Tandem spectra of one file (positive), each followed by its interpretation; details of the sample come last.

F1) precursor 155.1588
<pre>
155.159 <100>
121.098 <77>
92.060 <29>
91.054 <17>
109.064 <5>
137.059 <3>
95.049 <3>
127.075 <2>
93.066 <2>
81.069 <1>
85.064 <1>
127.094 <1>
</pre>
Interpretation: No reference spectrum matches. Formula: undetermined. RT = 2.7 min

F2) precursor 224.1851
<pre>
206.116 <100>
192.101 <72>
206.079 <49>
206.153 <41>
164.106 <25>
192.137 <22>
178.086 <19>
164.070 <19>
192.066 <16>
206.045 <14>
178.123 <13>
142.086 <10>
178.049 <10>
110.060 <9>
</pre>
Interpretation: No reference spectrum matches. Formula: undetermined. RT = 2.7 min

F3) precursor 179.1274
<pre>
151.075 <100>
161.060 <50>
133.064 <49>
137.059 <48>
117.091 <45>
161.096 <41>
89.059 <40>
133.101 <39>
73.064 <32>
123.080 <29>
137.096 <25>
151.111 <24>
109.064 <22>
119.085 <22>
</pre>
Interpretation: Ion formula C8H19O4+; adduct and structure open. RT = 2.7 min

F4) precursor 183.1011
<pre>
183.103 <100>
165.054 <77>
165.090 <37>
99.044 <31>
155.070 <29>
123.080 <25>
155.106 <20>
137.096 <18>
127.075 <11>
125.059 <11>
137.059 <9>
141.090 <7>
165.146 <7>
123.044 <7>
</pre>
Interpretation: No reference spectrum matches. Formula: undetermined. Mass differences fit H2O to 165.090, CO to 155.106, C2H4 to 155.070, C2H4O2 to 123.080. Low-mass fragments fit 165.090 C10H13O2+, 155.106 C9H15O2+, 155.070 C8H11O3+, 141.090 C8H13O2+, 137.096 C9H13O+, 137.059 C8H9O2+, 127.075 C7H11O2+, 125.059 C7H9O2+, 123.080 C8H11O+, 123.044 C7H7O2+, 99.044 C5H7O2+. RT = 2.8 min

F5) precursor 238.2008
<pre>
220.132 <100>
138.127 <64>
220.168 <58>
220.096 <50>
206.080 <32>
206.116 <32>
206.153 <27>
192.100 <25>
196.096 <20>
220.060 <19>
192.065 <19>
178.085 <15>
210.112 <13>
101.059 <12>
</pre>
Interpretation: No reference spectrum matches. Formula: undetermined. RT = 3.0 min

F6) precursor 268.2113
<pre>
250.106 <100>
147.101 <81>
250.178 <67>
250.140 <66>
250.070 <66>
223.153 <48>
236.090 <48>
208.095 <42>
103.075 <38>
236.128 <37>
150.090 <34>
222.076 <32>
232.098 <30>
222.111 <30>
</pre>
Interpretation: Tentative composition C12H30NO5+. This scan alone may not settle the call. RT = 3.1 min

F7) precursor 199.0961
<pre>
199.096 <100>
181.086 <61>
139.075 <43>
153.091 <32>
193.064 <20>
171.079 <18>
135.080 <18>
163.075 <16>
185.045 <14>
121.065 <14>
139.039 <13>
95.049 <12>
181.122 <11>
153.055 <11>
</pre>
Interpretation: Likely formula C10H14O4 ([M+H]+, ion C10H15O4+). Estimated probability 0.88. RT = 3.1 min.
Annotated peaks: 95.049 = C6H7O+; 121.065 = C8H9O+ (C2H6O3 lost); 135.080 = C9H11O+ (CH2O2 + H2O lost); 139.039 = C7H7O3+ (C3H8O lost); 139.075 = C8H11O2+ (C2H4O2 lost); 153.055 = C8H9O3+ (C2H6O lost); 153.091 = C9H13O2+ (CH2O2 lost); 163.075 = C10H11O2+ (2 H2O lost); 181.086 = C10H13O3+ (H2O lost); 199.096 = C10H15O4+ (precursor)

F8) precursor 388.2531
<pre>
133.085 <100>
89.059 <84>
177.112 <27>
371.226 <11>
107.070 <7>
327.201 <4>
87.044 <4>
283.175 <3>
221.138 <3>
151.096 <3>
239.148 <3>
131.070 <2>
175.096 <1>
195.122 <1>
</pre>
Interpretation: Likely Octaethylene glycol, OCCOCCOCCOCCOCCOCCOCCOCCO (C16H34O9, [M+NH4]+). Likely class: Organooxygen compounds. Estimated probability 0.89. RT = 3.1 min.
Possible structures for C16H34O9 [M+NH4]+ (probability): 89% Octaethylene glycol, OCCOCCOCCOCCOCCOCCOCCOCCO; 11% other
Annotated peaks: 89.059 = C4H9O2+; 107.070 = C4H11O3+; 133.085 = C6H13O3+; 177.112 = C8H17O4+; 371.226 = C16H35O9+ (NH3 lost)

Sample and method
Source given for the study: environmental samples
Acquired on: LTQ Orbitrap Elite
Material: sea spray aerosol on filter
Study: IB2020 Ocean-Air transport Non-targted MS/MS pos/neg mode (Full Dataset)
